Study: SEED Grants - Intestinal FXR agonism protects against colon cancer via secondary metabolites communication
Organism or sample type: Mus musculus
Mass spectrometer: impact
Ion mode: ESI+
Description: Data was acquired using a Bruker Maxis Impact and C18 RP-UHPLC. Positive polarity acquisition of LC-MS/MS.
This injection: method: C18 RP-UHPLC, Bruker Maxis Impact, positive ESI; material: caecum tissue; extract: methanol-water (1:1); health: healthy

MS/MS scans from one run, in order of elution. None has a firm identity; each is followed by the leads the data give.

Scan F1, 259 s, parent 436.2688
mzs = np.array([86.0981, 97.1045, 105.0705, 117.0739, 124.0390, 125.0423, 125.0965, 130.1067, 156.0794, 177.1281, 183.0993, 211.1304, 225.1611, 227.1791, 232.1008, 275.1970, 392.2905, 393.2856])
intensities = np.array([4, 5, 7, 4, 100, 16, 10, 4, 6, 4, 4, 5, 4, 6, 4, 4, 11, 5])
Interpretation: Small ions: 125.0965 C8H13O+, 124.0390 C6H6NO2+.

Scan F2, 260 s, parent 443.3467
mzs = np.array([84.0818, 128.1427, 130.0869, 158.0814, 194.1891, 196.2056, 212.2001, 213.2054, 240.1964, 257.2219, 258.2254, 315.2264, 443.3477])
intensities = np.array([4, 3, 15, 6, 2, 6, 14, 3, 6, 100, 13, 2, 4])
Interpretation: Tentative formulas, best first: C24H47N2O5+, score 0.51. The first would be C24H46N2O5 as [M+H]+. Assuming C24H47N2O5+: assigned ions: 257.2219 C14H29N2O2+, 240.1964 C14H26NO2+, 212.2001 C13H26NO+, 196.2056 C13H26N+, 158.0814 C7H12NO3+, 130.0869 C6H12NO2+.

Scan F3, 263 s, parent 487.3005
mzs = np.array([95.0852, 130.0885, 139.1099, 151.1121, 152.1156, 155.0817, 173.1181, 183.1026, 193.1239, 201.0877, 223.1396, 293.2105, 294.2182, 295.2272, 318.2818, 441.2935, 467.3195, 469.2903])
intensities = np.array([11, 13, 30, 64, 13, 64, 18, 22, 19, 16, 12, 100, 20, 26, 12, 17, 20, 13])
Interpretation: Neutral losses: H2O to 469.2903. Small ions: 155.0817 C7H11N2O2+, 151.1121 C10H15O+, 95.0852 C7H11+.

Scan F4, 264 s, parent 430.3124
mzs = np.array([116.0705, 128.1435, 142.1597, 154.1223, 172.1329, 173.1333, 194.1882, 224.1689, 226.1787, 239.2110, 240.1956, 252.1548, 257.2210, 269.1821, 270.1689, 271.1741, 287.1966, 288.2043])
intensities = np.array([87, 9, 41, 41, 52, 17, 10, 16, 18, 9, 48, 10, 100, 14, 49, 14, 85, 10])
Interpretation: Small ions: 172.1329 C9H18NO2+, 154.1223 C9H16NO+, 128.1435 C8H18N+, 116.0705 C5H10NO2+.

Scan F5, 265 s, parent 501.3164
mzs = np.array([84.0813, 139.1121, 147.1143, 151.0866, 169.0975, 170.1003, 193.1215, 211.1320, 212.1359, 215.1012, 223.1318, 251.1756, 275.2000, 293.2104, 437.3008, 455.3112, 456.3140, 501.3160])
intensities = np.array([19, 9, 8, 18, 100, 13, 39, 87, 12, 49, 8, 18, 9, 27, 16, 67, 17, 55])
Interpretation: Tentative composition C25H45N2O8+.
Assigned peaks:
  501.3160 precursor
  455.3112 C24H43N2O6+ (loss of CH2O2)
  437.3008 C24H41N2O5+ (loss of CH2O2 + H2O)
  293.2104 C18H29O3+
  275.2000 C18H27O2+
  251.1756 C14H23N2O2+
  223.1318 C13H19O3+
  211.1320 C12H19O3+
  193.1215 C12H17O2+
  169.0975 C8H13N2O2+
  151.0866 C8H11N2O+
  139.1121 C9H15O+
  84.0813 C5H10N+

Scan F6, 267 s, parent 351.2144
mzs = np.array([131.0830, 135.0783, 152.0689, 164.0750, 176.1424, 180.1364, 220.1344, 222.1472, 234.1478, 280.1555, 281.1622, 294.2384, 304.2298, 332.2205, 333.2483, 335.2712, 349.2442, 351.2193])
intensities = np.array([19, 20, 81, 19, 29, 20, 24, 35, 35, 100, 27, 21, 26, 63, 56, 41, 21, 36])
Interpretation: No annotation.

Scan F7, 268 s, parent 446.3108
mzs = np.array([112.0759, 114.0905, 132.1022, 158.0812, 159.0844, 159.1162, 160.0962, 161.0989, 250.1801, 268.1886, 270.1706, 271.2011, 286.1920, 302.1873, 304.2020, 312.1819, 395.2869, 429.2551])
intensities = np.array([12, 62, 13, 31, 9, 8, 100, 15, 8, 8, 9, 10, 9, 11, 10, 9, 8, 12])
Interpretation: Small ions: 159.1162 C12H15+, 158.0812 C7H12NO3+, 132.1022 C6H14NO2+, 112.0759 C6H10NO+.

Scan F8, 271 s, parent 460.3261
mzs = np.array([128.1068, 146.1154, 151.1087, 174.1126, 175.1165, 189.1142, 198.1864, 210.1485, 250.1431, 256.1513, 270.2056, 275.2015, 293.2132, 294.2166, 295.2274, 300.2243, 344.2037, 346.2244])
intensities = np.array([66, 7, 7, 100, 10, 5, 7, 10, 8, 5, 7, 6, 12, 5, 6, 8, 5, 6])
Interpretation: Tentative composition C24H46NO7+.
Assigned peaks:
  295.2274 C18H31O3+
  270.2056 C15H28NO3+
  250.1431 C14H20NO3+
  210.1485 C12H20NO2+
  174.1126 C8H16NO3+
  128.1068 C7H14NO+

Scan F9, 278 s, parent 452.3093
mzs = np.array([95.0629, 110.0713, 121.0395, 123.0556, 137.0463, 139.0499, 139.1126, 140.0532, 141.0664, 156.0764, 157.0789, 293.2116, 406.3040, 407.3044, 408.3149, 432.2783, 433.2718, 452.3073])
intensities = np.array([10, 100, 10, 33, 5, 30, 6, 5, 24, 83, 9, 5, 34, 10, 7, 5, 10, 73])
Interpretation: Neutral losses: CH2O2 to 406.3040. Small ions: 156.0764 C6H10N3O2+, 139.0499 C6H7N2O2+, 123.0556 C6H7N2O+, 110.0713 C5H8N3+.

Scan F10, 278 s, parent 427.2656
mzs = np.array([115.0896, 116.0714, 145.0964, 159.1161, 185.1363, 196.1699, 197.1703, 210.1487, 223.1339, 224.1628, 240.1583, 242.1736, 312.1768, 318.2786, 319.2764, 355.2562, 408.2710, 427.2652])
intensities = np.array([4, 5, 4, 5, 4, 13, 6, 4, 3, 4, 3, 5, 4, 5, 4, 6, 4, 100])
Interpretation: Small ions: 159.1161 C12H15+, 145.0964 C6H13N2O2+.

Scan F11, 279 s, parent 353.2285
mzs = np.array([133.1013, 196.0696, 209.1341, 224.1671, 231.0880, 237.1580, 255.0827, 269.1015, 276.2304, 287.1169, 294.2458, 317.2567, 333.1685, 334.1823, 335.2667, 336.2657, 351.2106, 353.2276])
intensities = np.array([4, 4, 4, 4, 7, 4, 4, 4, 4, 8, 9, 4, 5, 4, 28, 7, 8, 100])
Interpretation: Tentative composition C18H34NaO5+. This scan alone may not settle the call.

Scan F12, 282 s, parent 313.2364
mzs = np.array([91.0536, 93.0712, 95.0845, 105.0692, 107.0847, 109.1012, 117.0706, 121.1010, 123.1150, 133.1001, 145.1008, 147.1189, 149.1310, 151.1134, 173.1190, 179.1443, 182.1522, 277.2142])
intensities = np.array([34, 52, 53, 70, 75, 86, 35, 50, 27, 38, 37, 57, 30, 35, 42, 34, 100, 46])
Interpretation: Ion C18H33O4+, likely [M+H]+ of C18H32O4; structure open.

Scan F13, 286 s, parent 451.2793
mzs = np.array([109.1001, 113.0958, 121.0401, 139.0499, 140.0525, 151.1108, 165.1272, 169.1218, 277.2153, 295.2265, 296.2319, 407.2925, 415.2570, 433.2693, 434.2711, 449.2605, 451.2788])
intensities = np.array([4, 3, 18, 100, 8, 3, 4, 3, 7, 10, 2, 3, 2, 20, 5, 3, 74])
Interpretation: Tentative composition C24H39N2O6+.
Assigned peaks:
  451.2788 precursor
  433.2693 C24H37N2O5+ (loss of H2O)
  295.2265 C18H31O3+
  277.2153 C18H29O2+
  139.0499 C6H7N2O2+
  121.0401 C6H5N2O+
  109.1001 C8H13+

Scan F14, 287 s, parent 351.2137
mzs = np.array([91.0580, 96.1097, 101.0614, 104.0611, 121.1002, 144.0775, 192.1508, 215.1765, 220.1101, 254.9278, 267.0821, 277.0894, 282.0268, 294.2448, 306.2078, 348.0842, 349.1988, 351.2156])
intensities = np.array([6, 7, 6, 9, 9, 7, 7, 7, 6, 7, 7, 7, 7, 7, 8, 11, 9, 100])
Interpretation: Tentative composition C18H32NaO5+. The call may need more than this one scan.

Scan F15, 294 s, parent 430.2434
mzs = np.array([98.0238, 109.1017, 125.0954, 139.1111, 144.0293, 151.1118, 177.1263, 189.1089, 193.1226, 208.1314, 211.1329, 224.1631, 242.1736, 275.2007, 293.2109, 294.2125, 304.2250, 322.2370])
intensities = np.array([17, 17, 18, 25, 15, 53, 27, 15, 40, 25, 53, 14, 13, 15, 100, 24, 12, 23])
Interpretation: Small ions: 151.1118 C10H15O+, 144.0293 C5H6NO4+, 109.1017 C8H13+, 98.0238 C4H4NO2+.

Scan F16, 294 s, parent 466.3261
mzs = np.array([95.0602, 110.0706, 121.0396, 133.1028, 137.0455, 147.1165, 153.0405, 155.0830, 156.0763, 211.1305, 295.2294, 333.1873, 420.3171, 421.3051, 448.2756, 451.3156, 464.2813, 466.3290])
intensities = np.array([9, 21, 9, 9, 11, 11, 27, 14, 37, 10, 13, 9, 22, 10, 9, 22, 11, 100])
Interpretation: Ion formula C25H44N3O5+; adduct and structure open. This scan alone may not settle the call.

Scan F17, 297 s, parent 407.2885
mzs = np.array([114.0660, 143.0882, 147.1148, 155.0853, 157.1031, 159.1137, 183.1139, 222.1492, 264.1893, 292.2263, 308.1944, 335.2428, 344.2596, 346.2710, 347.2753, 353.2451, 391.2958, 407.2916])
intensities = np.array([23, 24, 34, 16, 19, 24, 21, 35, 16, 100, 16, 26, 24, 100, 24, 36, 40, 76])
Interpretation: Small ions: 155.0853 C12H11+, 114.0660 C4H8N3O+.

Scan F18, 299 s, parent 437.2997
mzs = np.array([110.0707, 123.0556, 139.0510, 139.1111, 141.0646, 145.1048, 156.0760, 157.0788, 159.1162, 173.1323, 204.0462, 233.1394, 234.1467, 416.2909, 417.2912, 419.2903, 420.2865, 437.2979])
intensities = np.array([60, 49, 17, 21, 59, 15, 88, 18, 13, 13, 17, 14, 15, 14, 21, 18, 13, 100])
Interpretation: Neutral losses: H2O to 419.2903. Small ions: 173.1323 C13H17+, 159.1162 C12H15+, 123.0556 C6H7N2O+, 110.0707 C5H8N3+.

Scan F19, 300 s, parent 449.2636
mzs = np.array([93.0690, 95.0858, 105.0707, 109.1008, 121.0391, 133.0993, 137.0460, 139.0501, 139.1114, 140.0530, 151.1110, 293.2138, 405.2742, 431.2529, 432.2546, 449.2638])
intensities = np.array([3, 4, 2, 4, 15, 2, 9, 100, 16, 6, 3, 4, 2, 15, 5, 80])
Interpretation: Neutral losses: H2O to 431.2529. Small ions: 139.1114 C9H15O+, 139.0501 C6H7N2O2+, 137.0460 C5H5N4O+.

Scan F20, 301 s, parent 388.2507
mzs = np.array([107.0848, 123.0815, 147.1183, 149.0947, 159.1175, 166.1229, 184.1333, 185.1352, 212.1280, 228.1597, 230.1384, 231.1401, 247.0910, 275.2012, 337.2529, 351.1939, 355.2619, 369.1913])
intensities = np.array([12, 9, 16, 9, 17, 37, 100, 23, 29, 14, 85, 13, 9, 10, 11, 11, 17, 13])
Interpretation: Tentative formulas, best first: C20H38NO4S+, score 0.60. The first would be C20H37NO4S as [M+H]+. Assuming C20H38NO4S+: assigned ions: 275.2012 C18H27O2+, 230.1384 C11H20NO4+, 228.1597 C12H22NO3+, 212.1280 C11H18NO3+, 184.1333 C10H18NO2+, 166.1229 C10H16NO+, 159.1175 C12H15+, 107.0848 C8H11+.

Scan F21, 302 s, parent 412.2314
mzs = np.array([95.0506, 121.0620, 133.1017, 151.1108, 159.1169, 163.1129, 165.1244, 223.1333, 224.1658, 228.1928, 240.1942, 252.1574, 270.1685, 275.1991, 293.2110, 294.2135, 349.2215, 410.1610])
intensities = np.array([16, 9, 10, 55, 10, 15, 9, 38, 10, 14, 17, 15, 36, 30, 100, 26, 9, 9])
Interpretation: Tentative composition C21H34NO7+. This scan alone may not settle the call.
Assigned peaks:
  293.2110 C18H29O3+
  223.1333 C13H19O3+
  159.1169 C12H15+
  151.1108 C10H15O+
  133.1017 C10H13+

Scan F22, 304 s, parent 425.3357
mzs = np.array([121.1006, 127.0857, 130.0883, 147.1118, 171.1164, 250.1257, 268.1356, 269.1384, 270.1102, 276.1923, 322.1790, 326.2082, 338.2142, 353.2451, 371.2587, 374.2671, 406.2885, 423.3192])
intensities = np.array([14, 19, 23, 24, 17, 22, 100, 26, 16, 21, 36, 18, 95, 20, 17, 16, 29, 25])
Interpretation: Ion formula C24H45N2O4+; adduct and structure open. This scan alone may not settle the call. Much of the strong signal is not assigned to this ion.

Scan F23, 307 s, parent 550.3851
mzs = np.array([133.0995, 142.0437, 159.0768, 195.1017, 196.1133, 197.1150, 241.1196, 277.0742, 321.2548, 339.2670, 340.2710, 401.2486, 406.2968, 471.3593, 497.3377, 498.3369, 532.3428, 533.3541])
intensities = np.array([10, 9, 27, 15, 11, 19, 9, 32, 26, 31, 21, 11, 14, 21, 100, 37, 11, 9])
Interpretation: Tentatively Citrulline-UDCA, CC(CCC(=O)NC(CCCNC(N)=O)C(=O)O)C1CCC2C3C(O)CC4CC(O)CCC4(C)C3CCC12C or a related isomer (C30H51N3O6, [M+H]+).
Assigned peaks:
  497.3377 C30H45N2O4+ (loss of 2 H2O + NH3)
  471.3593 C29H47N2O3+ (loss of CH5NO3)
  406.2968 C27H38N2O+•
  339.2670 C24H35O+
  197.1150 C9H15N3O2+•
  195.1017 C11H15O3+
  159.0768 C6H11N2O3+
Ranked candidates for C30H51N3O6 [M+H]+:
  Citrulline-UDCA, CC(CCC(=O)NC(CCCNC(N)=O)C(=O)O)C1CCC2C3C(O)CC4CC(O)CCC4(C)C3CCC12C 0.07
  Citrulline-DCA, CC(CCC(=O)NC(CCCNC(N)=O)C(=O)O)C1CCC2C3CCC4CC(O)CCC4(C)C3CC(O)C12C 0.04
  not listed 0.89

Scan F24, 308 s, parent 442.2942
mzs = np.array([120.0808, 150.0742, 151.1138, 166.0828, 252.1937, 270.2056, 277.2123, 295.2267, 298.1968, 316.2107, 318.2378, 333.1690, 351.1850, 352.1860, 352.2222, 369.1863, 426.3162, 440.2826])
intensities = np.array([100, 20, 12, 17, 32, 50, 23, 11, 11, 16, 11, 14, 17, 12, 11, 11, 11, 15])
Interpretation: Tentative composition C27H40NO4+.

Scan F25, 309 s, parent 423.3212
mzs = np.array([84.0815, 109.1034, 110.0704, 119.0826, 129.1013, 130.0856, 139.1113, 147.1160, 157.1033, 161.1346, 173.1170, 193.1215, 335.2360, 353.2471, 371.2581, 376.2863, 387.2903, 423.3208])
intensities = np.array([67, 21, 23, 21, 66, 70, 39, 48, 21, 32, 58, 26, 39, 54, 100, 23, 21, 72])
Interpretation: Small ions: 173.1170 C9H17O3+, 139.1113 C9H15O+.
